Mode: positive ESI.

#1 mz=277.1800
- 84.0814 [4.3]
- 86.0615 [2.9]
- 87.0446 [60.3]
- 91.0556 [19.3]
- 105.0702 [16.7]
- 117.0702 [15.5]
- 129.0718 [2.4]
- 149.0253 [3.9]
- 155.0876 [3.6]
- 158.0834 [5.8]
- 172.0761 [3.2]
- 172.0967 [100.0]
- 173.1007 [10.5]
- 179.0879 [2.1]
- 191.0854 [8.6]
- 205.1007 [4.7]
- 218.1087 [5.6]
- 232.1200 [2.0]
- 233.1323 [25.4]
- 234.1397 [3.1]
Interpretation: Best ion formula, uncertain: C17H25O3+. This spectrum alone may not be enough to confirm it. Much of the strong signal is not assigned to this ion. RT 235 s.

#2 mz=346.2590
- 81.0705 [24.5] <C6H9+>
- 84.0450 [100.0]
- 85.0290 [28.0] <C4H5O2+>
- 93.0713 [11.8]
- 95.0860 [15.3] <C7H11+>
- 97.1016 [9.7] <C7H13+>
- 98.9769 [12.8]
- 103.0394 [44.4] <C4H7O3+>
- 107.0858 [21.8] <C8H11+>
- 109.1015 [23.7] <C8H13+>
- 119.0858 [9.0] <C9H11+>
- 123.1168 [9.4] <C9H15+>
- 125.0962 [14.6] <C8H13O+>
- 126.0551 [29.7]
- 127.0391 [22.2] <C6H7O3+>
- 133.1029 [14.7]
- 145.0495 [19.4] <C6H9O4+>
- 149.0980 [8.7]
- 149.1325 [11.6] <C11H17+ (loss of C7H19NO5)>
- 155.1066 [17.3] <C9H15O2+ (loss of C9H21NO3)>
- 158.9964 [14.1]
- 159.1172 [9.8] <C12H15+ (loss of C6H21NO5)>
- 173.0120 [27.9]
- 173.1174 [63.5] <C9H17O3+ (loss of C9H19NO2)>
- 177.0096 [14.6]
- 186.0761 [10.5] <C8H12NO4+ (loss of C10H24O)>
- 189.1125 [13.2] <C9H17O4+ (loss of C9H19NO)>
- 191.0227 [22.4]
- 195.1378 [23.5]
- 202.9860 [12.0]
- 204.0867 [10.0] <C8H14NO5+ (loss of C10H22)>
- 213.1514 [9.9]
- 244.9967 [19.0]
- 275.2006 [46.2] <C18H27O2+ (loss of H9NO3)>
- 276.2037 [13.2]
- 293.2110 [9.4] <C18H29O3+ (loss of 2 H2O + NH3)>
Interpretation: Best ion formula, uncertain: C18H36NO5+. RT 218 s.

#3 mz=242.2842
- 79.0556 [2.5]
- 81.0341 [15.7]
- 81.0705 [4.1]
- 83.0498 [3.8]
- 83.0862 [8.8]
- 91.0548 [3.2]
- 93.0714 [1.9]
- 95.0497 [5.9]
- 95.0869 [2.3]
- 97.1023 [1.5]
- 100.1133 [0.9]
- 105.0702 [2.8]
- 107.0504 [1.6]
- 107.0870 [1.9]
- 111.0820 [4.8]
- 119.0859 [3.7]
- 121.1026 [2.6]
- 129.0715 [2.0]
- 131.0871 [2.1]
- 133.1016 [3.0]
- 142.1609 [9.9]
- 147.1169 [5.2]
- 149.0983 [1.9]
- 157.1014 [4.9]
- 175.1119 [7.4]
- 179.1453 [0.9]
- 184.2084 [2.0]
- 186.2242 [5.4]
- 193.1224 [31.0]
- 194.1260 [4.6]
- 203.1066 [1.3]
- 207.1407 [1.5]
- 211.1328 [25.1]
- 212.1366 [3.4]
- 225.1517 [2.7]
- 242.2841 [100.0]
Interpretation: Ion formula C16H36N+; adduct and structure open. RT 234 s.

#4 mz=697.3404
- 81.0345 [3.8] <C5H5O+>
- 119.0875 [1.7]
- 193.1250 [2.3]
- 239.8068 [1.8]
- 435.3956 [2.1]
- 469.2045 [34.5] <C21H34NaO10+>
- 470.2181 [8.5] <C23H34O10+•>
- 697.3398 [100.0] <C33H54NaO14+ (precursor)>
Interpretation: Best ion formula, uncertain: C33H54NaO14+. A better scan would help confirm this. RT 223 s.

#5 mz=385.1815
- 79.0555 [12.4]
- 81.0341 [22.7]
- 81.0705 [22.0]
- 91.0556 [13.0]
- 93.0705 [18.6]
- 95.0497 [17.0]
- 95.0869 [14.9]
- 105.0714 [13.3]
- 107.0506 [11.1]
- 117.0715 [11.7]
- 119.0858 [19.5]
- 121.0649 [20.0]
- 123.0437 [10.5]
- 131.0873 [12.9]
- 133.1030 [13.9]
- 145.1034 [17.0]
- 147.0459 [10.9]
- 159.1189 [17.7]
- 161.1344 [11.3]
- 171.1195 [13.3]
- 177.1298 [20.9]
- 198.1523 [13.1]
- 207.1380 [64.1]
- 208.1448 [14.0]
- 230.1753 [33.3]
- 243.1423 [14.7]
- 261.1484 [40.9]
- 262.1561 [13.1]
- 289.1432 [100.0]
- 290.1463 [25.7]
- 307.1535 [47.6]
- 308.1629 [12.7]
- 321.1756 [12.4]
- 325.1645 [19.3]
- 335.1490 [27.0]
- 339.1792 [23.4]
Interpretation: By mass alone: 119.0858 C9H11+, 95.0497 C6H7O+, 93.0705 C7H9+, 81.0705 C6H9+, 81.0341 C5H5O+. RT 231 s.

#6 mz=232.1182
- 86.0606 [4.5] <C4H8NO+ (loss of C6H10O4)>
- 87.0446 [100.0] <C4H7O2+ (loss of C6H11NO3)>
- 88.0479 [5.3]
- 91.0548 [6.1] <C7H7+ (loss of C3H11NO5)>
- 101.0612 [2.9]
- 105.0714 [2.7]
- 117.0718 [2.4]
- 130.0862 [3.5]
- 158.0811 [5.3] <C7H12NO3+ (loss of C3H6O2)>
- 171.0674 [3.2]
- 172.0968 [59.4] <C8H14NO3+ (loss of C2H4O2)>
- 173.1002 [6.1]
Interpretation: Tentatively 2-[acetyl(2-acetyloxyethyl)amino]ethyl acetate, CC(=O)OCCN(CCOC(C)=O)C(C)=O (C10H17NO5, [M+H]+). Class: Carboxylic acids and derivatives. RT 228 s.
Possible structures for C10H17NO5 [M+H]+ (probability): 2-[acetyl(2-acetyloxyethyl)amino]ethyl acetate, CC(=O)OCCN(CCOC(C)=O)C(C)=O, p=52%; something else, p=48%

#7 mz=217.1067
- 83.0502 [3.5]
- 86.0606 [20.9] <C4H8NO+ (loss of C5H6N3Na)>
- 87.0446 [56.5]
- 97.0655 [2.4]
- 101.0602 [9.3]
- 111.0444 [18.1]
- 112.0770 [3.4]
- 127.0764 [3.0]
- 129.0564 [6.9]
- 135.1172 [7.8]
- 153.1297 [4.2]
- 155.0702 [36.5]
- 156.0744 [3.1]
- 158.0812 [100.0] <C8H11N2Na+•>
- 159.0869 [5.4]
- 172.0968 [20.2]
- 172.9548 [2.2]
- 173.0808 [19.2] <C7H10N4Na+ (loss of C2H4O)>
- 217.1059 [29.3] <C9H14N4NaO+ (precursor)>
Interpretation: Tentatively Azimexon, CC(C)(N1CC1C#N)N1CC1C(N)=O (C9H14N4O, [M+Na]+). This spectrum alone may not be enough to confirm it. RT 216 s.
Possible structures for C9H14N4O [M+Na]+ (probability): Azimexon, CC(C)(N1CC1C#N)N1CC1C(N)=O, p=53%; something else, p=47%

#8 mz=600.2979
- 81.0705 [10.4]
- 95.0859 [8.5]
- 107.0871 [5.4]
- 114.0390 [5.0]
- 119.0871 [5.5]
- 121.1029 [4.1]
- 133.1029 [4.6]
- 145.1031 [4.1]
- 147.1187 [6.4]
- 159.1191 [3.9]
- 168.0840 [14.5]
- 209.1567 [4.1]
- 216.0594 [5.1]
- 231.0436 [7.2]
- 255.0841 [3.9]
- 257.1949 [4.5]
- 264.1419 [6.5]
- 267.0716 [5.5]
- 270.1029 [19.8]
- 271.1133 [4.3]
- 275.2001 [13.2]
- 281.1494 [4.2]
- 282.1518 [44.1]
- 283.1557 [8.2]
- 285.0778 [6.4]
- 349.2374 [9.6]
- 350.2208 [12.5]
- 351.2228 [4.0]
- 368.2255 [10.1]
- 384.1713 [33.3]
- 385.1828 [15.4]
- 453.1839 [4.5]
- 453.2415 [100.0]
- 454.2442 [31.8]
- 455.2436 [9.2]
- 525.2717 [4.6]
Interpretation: By mass alone: 95.0859 C7H11+, 81.0705 C6H9+. RT 233 s.

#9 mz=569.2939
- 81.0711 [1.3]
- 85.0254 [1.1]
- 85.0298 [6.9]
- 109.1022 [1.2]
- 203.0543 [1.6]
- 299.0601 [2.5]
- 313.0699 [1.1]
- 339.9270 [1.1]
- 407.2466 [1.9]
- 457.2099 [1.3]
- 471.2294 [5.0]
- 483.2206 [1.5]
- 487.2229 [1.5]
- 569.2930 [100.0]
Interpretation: Best ion formula, uncertain: C27H46NaO11+. This ion alone may not settle the call. RT 226 s.

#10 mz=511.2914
- 79.0555 [24.6]
- 81.0340 [61.3] <C5H5O+>
- 81.0713 [63.8]
- 83.0504 [16.4]
- 85.0290 [33.8] <C4H5O2+>
- 91.0557 [26.6]
- 93.0704 [39.7] <C7H9+>
- 95.0860 [35.4] <C7H11+>
- 97.0299 [33.6]
- 105.0702 [34.5] <C8H9+>
- 107.0871 [40.9]
- 109.0302 [25.6]
- 109.1027 [21.5]
- 117.0713 [16.0]
- 119.0871 [43.1]
- 121.1013 [29.9]
- 127.0392 [37.4] <C6H7O3+>
- 131.0858 [42.7] <C10H11+>
- 133.1011 [57.3] <C10H13+>
- 135.1185 [21.9]
- 145.1011 [42.6] <C11H13+>
- 147.1189 [29.9]
- 149.1344 [29.3]
- 157.1033 [16.6]
- 159.1189 [51.8]
- 173.0446 [38.4] <C7H9O5+>
- 173.1350 [16.8]
- 195.1404 [16.5]
- 239.1832 [16.4]
- 257.1895 [32.0] <C18H25O+>
- 275.2003 [64.3] <C18H27O2+>
- 276.2088 [16.2] <C18H28O2+•>
- 349.2370 [100.0] <C21H33O4+ (loss of C6H10O5)>
- 350.2404 [25.7]
- 413.2185 [40.8] <C21H33O8+ (loss of C6H10O)>
- 511.2980 [38.3]
Interpretation: Best ion formula, uncertain: C27H43O9+. RT 235 s.

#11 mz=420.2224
- 81.0349 [9.0]
- 81.0704 [15.7] <C6H9+>
- 93.0710 [5.1] <C7H9+>
- 95.0505 [4.5]
- 95.0868 [4.7] <C7H11+>
- 121.0660 [5.2] <C8H9O+>
- 131.0871 [4.6]
- 147.0452 [4.2] <C9H7O2+>
- 171.1186 [9.1]
- 177.1300 [13.7]
- 189.1303 [5.2]
- 205.1249 [5.0]
- 207.1378 [57.3] <C13H19O2+>
- 208.1433 [7.3]
- 215.1458 [4.4]
- 233.1566 [4.9]
- 239.1669 [8.5]
- 243.1415 [5.3]
- 261.1487 [33.7] <C16H21O3+ (loss of C3H13NO6)>
- 262.1544 [4.5]
- 289.1433 [74.6] <C17H21O4+ (loss of C2H13NO5)>
- 290.1472 [19.2]
- 307.1542 [64.0] <C17H23O5+ (loss of C2H11NO4)>
- 308.1618 [11.6] <C17H24O5+•>
- 321.1695 [22.6] <C18H25O5+ (loss of CH9NO4)>
- 325.1703 [39.2]
- 326.1721 [4.3]
- 335.1487 [60.3] <C18H23O6+ (loss of CH11NO3)>
- 336.1579 [15.3] <C18H24O6+•>
- 339.1423 [5.6]
- 339.1800 [100.0] <C18H27O6+ (loss of CH7NO3)>
- 340.1836 [22.9]
- 353.1599 [17.9] <C18H25O7+ (loss of CH9NO2)>
- 354.1689 [10.1] <C18H26O7+•>
- 385.1856 [48.4] <C19H29O8+ (loss of H2O + NH3)>
- 386.1948 [12.8] <C19H30O8+•>
Interpretation: Likely formula C19H30O9 ([M+NH4]+, ion C19H34NO9+). A better scan would help confirm this. RT 230 s.
Possible structures for C19H30O9 [M+NH4]+ (probability): C=CC(C)(CCC=C(C)C)OC1OC(COC(=O)CC(=O)O)C(O)C(O)C1O, p=36%; CC(C)=CCCC(C)=CCOC1OC(COC(=O)CC(=O)O)C(O)C(O)C1O, p=27%; something else, p=37%

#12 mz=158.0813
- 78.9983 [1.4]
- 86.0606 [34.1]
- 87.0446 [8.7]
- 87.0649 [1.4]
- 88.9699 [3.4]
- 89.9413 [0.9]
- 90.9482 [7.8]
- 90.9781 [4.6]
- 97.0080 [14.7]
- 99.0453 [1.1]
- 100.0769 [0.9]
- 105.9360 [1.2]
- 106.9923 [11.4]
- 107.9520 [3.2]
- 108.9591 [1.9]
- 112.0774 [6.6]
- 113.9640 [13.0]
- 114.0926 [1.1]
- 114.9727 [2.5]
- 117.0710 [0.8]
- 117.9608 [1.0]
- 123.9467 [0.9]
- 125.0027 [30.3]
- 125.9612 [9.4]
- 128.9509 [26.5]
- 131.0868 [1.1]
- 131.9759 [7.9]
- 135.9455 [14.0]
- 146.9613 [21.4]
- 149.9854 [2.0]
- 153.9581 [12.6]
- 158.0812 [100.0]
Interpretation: Ion formula C7H12NO3+; adduct and structure open. This ion alone may not settle the call. Much of the strong signal is not assigned to this ion. RT 234 s.

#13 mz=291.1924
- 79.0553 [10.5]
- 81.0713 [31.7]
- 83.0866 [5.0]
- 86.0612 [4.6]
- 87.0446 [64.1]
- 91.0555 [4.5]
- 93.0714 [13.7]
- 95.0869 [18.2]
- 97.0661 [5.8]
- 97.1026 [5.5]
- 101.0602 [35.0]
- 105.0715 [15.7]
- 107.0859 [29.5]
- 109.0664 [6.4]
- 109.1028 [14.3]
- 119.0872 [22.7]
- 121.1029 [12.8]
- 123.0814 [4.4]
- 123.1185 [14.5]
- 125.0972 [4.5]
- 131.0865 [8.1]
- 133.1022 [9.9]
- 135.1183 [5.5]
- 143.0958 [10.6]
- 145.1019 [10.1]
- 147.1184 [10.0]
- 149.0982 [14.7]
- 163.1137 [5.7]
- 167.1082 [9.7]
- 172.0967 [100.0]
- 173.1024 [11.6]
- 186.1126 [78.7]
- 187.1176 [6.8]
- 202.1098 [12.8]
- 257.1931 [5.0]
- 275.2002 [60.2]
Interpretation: Best ion formula, uncertain: C18H27O3+. Much of the strong signal is not assigned to this ion. RT 215 s.

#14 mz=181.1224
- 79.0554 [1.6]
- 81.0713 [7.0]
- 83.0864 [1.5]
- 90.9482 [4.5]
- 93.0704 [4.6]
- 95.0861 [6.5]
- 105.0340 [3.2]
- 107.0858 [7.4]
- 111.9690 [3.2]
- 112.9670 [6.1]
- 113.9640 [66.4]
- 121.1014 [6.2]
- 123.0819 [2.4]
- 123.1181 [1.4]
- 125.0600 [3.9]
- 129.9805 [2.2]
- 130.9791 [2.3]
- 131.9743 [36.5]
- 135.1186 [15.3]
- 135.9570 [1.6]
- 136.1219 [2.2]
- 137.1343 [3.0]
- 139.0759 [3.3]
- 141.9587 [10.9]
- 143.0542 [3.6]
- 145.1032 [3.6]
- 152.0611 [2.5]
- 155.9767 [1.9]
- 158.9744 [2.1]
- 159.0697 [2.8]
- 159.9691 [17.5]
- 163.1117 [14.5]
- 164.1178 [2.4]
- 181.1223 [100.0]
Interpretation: Ion formula C11H17O2+; adduct and structure open. A better scan would help confirm this. Much of the strong signal is not assigned to this ion. RT 234 s.

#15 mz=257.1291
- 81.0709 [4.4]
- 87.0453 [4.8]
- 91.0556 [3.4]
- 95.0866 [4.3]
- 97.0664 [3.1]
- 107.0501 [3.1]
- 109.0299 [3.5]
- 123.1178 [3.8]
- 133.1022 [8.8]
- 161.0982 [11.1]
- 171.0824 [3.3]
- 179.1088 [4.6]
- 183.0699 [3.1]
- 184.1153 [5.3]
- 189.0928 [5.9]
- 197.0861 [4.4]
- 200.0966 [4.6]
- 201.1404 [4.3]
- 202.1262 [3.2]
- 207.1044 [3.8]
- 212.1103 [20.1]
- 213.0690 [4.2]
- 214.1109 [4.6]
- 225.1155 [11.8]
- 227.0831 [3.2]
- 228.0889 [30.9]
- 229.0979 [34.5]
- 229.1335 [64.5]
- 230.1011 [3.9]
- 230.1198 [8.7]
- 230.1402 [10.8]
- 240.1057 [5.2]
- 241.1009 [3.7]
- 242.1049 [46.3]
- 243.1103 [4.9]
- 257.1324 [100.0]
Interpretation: Tentative formulas, best first: C15H17N2O2+ (score 0.92, explains 54%). Top candidate: [M+H]+ of C15H16N2O2. Under C15H17N2O2+: main product ions: 229.1335 C14H17N2O+, 229.0979 C13H13N2O2+, 227.0831 C13H11N2O2+, 133.1022 C10H13+, 107.0501 C7H7O+, 95.0866 C7H11+, 87.0453 C4H7O2+, 81.0709 C6H9+. Precursor loses HCN to 230.1198, C2H4 to 229.0979. RT 222 s.

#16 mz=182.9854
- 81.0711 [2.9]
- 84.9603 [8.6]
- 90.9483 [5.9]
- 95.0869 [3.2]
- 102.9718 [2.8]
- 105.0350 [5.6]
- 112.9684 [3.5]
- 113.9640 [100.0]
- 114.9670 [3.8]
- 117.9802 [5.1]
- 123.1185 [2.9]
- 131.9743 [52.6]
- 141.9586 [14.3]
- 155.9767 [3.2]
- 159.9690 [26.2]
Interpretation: Likely inorganic or metal-containing ion. RT 216 s.

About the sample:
Species: Zea mays
Acquired on: Q-Exactive
Health: healthy
Method: Q-Exactive LC-MS/MS
Data set: 3D-Maize I
Tags: Maize, Metabolomics, LC-MS/MS
Accession: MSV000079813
